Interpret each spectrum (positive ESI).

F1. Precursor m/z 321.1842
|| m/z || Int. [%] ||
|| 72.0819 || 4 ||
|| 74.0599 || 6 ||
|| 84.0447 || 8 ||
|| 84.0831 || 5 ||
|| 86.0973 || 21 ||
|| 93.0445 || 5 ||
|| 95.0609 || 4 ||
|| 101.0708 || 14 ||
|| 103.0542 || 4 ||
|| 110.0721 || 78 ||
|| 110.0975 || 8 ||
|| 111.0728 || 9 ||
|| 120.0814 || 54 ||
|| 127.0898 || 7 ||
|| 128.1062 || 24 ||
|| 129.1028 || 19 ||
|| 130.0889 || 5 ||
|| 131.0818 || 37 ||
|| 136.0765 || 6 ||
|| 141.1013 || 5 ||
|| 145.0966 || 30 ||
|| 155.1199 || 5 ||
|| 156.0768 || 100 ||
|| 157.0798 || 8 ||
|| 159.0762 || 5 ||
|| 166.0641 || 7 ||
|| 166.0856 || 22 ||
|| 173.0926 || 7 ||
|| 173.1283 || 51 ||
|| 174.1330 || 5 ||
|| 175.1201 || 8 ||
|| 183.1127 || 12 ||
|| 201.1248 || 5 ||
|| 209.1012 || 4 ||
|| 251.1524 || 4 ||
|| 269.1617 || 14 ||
Low-mass fragments fit 173.1283 C8H17N2O2+, 145.0966 C6H13N2O2+, 101.0708 C4H9N2O+, 84.0447 C4H6NO+, 74.0599 C3H8NO+. Observed at 1.3 min.

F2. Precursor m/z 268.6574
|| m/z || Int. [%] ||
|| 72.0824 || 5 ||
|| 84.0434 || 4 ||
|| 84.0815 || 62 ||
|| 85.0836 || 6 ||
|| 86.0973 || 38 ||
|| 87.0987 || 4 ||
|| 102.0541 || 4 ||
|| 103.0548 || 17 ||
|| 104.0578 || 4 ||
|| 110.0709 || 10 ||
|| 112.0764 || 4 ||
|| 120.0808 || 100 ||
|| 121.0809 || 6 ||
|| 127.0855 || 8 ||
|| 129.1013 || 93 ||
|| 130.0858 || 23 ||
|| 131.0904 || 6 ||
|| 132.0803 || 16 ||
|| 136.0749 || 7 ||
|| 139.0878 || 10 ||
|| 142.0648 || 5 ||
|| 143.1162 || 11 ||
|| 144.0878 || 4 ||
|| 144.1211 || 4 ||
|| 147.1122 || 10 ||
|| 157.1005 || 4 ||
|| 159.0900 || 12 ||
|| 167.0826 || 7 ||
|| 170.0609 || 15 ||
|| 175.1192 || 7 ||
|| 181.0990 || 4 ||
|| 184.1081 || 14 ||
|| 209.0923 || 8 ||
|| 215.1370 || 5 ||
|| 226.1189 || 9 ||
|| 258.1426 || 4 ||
Unassigned. Observed at 1.3 min.

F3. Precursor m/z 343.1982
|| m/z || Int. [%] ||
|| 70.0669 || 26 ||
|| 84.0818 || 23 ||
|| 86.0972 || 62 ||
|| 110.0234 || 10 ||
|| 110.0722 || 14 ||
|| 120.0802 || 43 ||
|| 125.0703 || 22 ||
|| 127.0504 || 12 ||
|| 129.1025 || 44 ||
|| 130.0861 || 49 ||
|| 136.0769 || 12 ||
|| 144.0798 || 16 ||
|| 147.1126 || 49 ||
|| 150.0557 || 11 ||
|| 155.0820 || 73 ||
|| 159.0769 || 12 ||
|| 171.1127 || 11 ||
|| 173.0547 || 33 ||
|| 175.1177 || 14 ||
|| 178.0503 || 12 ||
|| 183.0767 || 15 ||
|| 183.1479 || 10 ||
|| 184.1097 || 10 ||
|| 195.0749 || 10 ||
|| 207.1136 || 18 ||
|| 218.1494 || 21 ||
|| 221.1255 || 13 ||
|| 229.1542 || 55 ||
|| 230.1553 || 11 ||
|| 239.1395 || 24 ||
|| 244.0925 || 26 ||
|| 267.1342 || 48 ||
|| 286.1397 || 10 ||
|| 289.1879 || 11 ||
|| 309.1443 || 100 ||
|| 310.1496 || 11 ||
C15H27N4O5+; most likely C15H26N4O5 as [M+H]+. No structure assigned. Confidence 0.94. Observed at 1.4 min.
Peaks: 86.0972: C5H12N+; 110.0234: C5H4NO2+; 125.0703: C6H9N2O+; 127.0504: C5H7N2O2+; 130.0861: C6H12NO2+; 144.0798: C10H10N+; 147.1126: C6H15N2O2+; 150.0557: C8H8NO2+; 155.0820: C7H11N2O2+; 159.0769: C6H11N2O3+; 171.1127: C8H15N2O2+; 173.0547: C6H9N2O4+; 178.0503: C9H8NO3+; 183.0767: C8H11N2O3+; 207.1136: C11H15N2O2+; 218.1494: C9H20N3O3+; 229.1542: C11H21N2O3+; 239.1395: C12H19N2O3+; 244.0925: C9H14N3O5+ (C6H13N lost); 267.1342: C13H19N2O4+ (C2H8N2O lost); 286.1397: C12H20N3O5+ (C3H7N lost)

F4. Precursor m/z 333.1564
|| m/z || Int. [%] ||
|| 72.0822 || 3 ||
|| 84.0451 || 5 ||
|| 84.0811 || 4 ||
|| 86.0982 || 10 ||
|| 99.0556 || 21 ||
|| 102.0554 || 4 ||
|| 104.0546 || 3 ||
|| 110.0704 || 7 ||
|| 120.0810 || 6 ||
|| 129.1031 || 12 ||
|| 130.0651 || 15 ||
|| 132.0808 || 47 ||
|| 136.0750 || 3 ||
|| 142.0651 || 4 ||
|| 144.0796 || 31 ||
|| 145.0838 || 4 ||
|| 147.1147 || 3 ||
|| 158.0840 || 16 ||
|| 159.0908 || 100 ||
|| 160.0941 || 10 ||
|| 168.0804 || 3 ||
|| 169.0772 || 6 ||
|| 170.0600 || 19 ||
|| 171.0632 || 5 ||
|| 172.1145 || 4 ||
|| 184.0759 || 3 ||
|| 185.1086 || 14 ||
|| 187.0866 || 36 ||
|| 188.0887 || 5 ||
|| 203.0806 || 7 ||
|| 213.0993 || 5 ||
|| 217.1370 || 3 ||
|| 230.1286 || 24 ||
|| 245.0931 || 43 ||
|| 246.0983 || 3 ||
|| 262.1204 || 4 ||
Likely CC(N)C(=O)NC(Cc1c[nH]c2ccccc12)C(=O)NCC(=O)O or a close isomer (C16H20N4O4, [M+H]+). Confidence 0.77. Observed at 1.4 min.
Structure candidates for C16H20N4O4 [M+H]+, most likely first: CC(N)C(=O)NC(Cc1c[nH]c2ccccc12)C(=O)NCC(=O)O: 0.77; none of these: 0.23
Peaks: 84.0451: C4H6NO+; 99.0556: C4H7N2O+; 110.0704: C5H8N3+; 130.0651: C9H8N+; 132.0808: C9H10N+; 144.0796: C10H10N+; 158.0840: C10H10N2+•; 159.0908: C10H11N2+; 170.0600: C11H8NO+; 187.0866: C11H11N2O+; 203.0806: C11H11N2O2+; 230.1286: C13H16N3O+

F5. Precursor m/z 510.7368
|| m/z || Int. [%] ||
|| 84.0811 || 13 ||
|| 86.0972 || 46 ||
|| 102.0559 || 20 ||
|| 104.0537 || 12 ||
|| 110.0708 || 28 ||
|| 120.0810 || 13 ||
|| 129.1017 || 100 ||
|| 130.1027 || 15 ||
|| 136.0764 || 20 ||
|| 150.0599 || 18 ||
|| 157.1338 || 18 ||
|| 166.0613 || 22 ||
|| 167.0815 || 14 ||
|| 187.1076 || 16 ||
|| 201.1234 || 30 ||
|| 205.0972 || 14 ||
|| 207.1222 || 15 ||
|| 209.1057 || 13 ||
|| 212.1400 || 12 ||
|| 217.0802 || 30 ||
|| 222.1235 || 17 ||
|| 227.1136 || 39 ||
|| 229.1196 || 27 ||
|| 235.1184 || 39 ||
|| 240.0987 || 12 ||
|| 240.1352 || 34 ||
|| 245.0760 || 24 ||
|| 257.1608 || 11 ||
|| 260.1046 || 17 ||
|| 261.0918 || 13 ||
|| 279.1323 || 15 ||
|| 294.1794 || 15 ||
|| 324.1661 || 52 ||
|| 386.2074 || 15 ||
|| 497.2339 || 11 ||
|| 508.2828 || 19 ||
Low-mass fragments fit 167.0815 C8H11N2O2+, 157.1338 C8H17N2O+, 136.0764 C8H10NO+, 110.0708 C5H8N3+, 84.0811 C5H10N+. Commonly read as 136.0764 (tyrosine immonium), 110.0708 (histidine immonium), though other structures fit. Observed at 1.4 min.

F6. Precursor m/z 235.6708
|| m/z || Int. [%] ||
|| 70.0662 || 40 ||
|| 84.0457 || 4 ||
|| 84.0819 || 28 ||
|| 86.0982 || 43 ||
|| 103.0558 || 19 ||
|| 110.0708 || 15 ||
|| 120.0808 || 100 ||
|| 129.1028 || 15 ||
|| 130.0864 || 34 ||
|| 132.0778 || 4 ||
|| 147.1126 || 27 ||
Not annotated. Observed at 1.5 min.

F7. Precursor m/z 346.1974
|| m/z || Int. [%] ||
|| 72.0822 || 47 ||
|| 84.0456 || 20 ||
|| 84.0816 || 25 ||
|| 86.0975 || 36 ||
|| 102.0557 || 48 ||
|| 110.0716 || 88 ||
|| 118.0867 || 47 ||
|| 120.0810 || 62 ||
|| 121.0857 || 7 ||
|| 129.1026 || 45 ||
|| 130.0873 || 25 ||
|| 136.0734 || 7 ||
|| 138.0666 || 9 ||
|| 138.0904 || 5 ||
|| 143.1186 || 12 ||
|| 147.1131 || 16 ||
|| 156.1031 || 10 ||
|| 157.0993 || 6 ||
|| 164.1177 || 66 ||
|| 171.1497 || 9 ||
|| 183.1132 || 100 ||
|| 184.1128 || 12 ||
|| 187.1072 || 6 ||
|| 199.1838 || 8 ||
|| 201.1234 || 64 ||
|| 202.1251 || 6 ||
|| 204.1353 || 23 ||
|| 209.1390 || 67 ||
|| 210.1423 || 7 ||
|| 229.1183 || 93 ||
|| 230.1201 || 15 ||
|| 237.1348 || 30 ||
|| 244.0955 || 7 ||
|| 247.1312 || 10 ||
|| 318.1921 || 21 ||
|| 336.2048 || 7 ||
Tentatively Glu-Val-Val, CC(C)C(NC(=O)C(NC(=O)C(N)CCC(=O)O)C(C)C)C(=O)O or a related isomer (C15H27N3O6, [M+H]+). Confidence 0.50. Observed at 1.5 min.
Structure candidates for C15H27N3O6 [M+H]+, most likely first: Glu-Val-Val, CC(C)C(NC(=O)C(NC(=O)C(N)CCC(=O)O)C(C)C)C(=O)O: 0.37; none of these: 0.63
Peaks: 84.0816: C5H10N+; 102.0557: C4H8NO2+; 110.0716: C5H8N3+; 118.0867: C5H12NO2+; 138.0666: C6H8N3O+; 138.0904: C8H12NO+; 143.1186: C7H15N2O+; 147.1131: C6H15N2O2+; 164.1177: C9H14N3+; 171.1497: C9H19N2O+; 183.1132: C9H15N2O2+; 184.1128: C13H14N+; 187.1072: C8H15N2O3+; 201.1234: C9H17N2O3+; 209.1390: C9H21O5+; 229.1183: C10H17N2O4+; 237.1348: C13H19NO3+•

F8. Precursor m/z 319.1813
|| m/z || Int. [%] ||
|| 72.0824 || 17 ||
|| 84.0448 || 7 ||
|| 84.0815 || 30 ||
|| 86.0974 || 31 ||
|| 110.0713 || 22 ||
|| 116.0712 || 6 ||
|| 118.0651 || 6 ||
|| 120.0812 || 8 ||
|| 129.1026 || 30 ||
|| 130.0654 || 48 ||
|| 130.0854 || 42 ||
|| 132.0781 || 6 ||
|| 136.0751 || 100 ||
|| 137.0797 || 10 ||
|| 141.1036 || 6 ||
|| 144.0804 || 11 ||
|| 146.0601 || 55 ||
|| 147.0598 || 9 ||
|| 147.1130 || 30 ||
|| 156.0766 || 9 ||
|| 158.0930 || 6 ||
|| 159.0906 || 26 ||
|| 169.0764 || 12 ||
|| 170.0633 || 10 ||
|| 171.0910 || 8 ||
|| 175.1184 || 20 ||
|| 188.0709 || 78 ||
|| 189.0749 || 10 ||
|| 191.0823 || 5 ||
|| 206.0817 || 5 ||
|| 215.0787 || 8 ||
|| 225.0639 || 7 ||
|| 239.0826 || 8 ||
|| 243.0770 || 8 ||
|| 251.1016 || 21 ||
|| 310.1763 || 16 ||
Low-mass fragments fit 171.0910 C11H11N2+, 156.0766 C6H10N3O2+, 147.1130 C6H15N2O2+, 144.0804 C10H10N+, 130.0654 C9H8N+, 118.0651 C8H8N+, 116.0712 C5H10NO2+, 84.0815 C5H10N+, 84.0448 C4H6NO+. Commonly read as 130.0654 (indole methylene), 84.0815 (lysine or pipecolate immonium), though other structures fit. Observed at 1.5 min.

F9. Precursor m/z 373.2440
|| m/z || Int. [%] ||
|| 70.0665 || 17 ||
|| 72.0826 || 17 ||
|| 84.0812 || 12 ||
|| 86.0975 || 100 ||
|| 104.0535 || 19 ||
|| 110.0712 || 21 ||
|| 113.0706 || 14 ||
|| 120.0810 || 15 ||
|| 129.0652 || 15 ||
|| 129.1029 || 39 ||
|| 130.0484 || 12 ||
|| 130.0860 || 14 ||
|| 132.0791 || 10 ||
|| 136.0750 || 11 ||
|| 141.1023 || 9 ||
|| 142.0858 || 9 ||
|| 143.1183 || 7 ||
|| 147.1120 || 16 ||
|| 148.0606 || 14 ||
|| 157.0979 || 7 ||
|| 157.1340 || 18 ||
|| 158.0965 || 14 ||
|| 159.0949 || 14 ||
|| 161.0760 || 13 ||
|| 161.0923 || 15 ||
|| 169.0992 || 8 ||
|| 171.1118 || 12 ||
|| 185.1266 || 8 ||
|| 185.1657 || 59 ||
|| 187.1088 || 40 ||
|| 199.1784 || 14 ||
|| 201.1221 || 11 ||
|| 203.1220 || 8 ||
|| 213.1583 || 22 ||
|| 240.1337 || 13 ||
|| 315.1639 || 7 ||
Ion formula C17H33N4O5+; adduct and structure open. Observed at 1.7 min.

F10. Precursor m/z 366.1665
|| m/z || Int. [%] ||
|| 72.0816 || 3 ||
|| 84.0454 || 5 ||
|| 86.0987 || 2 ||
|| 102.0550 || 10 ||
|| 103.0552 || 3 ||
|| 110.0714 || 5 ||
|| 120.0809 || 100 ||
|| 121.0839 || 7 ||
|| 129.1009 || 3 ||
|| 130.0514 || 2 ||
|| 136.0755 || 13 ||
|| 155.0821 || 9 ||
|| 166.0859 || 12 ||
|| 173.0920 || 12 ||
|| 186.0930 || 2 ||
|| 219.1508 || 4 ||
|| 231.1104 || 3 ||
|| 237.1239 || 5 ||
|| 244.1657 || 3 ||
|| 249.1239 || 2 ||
Tentatively Glu-Ala-Phe, CC(NC(=O)C(N)CCC(=O)O)C(=O)NC(Cc1ccccc1)C(=O)O or a related isomer (C17H23N3O6, [M+H]+). Confidence 0.52. Observed at 1.7 min.
Structure candidates for C17H23N3O6 [M+H]+, most likely first: Glu-Ala-Phe, CC(NC(=O)C(N)CCC(=O)O)C(=O)NC(Cc1ccccc1)C(=O)O: 0.42; none of these: 0.58
Peaks: 102.0550: C4H8NO2+; 110.0714: C5H8N3+; 136.0755: C8H10NO+; 155.0821: C7H11N2O2+; 166.0859: C9H12NO2+; 173.0920: C7H13N2O3+; 237.1239: C12H17N2O3+

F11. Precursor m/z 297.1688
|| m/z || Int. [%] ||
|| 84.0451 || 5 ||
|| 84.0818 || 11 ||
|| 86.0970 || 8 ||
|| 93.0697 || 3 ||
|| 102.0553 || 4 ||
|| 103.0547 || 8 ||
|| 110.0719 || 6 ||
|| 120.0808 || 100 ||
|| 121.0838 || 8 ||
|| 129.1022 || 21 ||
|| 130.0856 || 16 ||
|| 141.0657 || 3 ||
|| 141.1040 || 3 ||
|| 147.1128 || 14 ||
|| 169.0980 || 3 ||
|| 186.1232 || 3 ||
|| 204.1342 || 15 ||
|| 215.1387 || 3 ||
Low-mass fragments fit 147.1128 C6H15N2O2+, 103.0547 C8H7+, 86.0970 C5H12N+. Observed at 1.8 min.

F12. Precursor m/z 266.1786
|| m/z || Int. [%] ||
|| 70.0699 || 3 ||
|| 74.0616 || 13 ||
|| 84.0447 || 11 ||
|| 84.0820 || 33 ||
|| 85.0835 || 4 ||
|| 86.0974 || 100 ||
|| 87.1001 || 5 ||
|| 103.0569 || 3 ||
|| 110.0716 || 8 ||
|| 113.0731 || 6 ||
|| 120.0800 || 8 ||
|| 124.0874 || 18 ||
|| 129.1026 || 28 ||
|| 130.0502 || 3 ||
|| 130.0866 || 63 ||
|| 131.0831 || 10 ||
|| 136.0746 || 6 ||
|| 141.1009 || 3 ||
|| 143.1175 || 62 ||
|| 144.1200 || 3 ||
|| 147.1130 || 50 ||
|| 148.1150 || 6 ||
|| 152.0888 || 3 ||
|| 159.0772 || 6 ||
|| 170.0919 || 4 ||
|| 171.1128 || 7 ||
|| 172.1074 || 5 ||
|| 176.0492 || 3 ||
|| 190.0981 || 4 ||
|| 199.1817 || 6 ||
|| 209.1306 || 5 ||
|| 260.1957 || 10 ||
No confident match or formula. Observed at 1.8 min.

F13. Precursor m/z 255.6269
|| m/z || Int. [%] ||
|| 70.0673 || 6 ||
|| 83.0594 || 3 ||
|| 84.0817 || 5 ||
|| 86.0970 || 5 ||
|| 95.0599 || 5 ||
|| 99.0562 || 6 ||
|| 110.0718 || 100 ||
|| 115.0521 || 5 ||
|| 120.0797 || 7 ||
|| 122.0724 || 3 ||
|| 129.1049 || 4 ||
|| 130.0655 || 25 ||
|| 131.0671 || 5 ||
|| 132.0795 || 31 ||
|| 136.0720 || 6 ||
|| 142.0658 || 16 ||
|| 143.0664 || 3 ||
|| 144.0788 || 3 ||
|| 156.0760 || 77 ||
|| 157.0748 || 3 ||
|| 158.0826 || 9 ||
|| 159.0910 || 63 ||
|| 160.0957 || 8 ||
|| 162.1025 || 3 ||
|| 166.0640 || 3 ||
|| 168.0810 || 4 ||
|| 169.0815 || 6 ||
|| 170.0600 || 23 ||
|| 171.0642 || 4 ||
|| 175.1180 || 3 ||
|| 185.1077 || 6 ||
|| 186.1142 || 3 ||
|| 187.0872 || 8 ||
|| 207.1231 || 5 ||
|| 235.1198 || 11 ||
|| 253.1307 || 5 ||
No annotation. Observed at 1.8 min.

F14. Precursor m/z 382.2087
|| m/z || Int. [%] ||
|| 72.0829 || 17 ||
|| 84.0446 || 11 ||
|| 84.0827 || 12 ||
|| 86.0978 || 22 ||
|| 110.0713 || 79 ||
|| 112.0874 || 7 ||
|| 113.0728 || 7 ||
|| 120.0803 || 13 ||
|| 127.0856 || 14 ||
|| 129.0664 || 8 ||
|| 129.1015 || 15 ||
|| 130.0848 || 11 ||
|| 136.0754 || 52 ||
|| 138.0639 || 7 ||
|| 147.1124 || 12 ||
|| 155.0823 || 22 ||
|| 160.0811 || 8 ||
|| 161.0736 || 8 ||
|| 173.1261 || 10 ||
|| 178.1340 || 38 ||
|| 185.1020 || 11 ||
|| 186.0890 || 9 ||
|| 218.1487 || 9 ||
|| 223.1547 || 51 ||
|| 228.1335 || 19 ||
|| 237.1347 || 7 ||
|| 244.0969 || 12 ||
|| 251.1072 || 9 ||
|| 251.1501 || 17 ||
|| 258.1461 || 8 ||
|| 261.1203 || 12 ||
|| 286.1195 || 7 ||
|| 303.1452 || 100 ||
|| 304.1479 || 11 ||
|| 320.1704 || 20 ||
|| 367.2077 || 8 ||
Low-mass fragments fit 147.1124 C6H15N2O2+, 84.0446 C4H6NO+. Observed at 1.9 min.

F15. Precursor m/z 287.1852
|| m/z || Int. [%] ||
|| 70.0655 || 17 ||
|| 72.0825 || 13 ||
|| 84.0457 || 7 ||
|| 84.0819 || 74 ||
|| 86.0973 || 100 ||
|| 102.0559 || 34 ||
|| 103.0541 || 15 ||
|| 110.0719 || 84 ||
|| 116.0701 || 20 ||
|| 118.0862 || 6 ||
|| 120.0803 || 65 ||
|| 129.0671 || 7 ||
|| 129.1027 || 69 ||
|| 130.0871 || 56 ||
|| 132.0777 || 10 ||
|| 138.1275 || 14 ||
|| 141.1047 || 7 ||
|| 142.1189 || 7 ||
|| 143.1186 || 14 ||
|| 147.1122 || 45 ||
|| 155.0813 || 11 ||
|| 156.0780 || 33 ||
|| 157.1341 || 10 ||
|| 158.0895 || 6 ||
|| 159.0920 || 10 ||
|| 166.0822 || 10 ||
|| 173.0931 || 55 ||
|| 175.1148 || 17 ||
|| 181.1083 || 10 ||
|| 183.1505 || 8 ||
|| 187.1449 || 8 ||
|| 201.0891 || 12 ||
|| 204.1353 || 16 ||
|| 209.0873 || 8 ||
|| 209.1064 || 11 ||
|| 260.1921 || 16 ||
Low-mass fragments fit 159.0920 C10H11N2+, 157.1341 C8H17N2O+, 143.1186 C7H15N2O+, 138.1275 C9H16N+, 70.0655 C4H8N+. Commonly read as 70.0655 (proline immonium), though other structures fit. Observed at 1.9 min.

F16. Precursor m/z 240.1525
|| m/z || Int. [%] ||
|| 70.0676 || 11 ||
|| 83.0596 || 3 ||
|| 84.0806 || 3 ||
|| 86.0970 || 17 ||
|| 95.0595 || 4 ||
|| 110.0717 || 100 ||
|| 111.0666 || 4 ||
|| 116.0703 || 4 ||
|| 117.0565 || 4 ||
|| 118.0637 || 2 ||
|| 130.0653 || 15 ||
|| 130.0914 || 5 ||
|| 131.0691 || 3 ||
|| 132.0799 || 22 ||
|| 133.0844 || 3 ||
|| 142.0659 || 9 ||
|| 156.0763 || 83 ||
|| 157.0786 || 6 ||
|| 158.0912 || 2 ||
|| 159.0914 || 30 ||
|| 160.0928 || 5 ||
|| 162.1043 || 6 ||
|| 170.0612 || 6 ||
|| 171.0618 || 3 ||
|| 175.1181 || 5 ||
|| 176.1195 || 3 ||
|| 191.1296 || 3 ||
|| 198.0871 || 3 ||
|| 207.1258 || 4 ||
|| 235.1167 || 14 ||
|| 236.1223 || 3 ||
Low-mass fragments fit 86.0970 C5H12N+. Commonly read as 86.0970 (leucine or isoleucine immonium), though other structures fit. Observed at 2.0 min.

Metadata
Source: Mus musculus
Mass spectrometer: impact
Study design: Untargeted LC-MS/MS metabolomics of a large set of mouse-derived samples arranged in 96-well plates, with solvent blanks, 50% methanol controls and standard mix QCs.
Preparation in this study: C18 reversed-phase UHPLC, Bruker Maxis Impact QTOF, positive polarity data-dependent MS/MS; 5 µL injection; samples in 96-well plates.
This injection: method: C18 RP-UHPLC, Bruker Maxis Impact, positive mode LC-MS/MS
